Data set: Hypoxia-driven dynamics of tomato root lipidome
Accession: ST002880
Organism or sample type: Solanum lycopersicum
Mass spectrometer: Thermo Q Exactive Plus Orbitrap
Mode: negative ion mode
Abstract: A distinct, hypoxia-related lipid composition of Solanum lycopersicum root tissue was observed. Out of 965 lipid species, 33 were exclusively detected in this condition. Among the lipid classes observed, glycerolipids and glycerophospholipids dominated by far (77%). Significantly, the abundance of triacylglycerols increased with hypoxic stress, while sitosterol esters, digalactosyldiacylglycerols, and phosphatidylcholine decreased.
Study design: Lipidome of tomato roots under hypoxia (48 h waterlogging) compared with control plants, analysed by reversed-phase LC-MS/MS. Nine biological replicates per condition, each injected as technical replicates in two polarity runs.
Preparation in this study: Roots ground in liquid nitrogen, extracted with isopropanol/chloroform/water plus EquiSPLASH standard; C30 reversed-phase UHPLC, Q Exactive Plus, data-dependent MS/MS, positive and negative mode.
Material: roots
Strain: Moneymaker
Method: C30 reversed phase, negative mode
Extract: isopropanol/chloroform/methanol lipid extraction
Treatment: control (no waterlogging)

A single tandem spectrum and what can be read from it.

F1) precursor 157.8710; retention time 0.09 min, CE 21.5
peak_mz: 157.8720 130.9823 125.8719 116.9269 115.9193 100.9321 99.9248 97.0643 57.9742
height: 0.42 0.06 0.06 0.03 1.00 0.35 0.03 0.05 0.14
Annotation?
Likely inorganic or metal-containing ion.
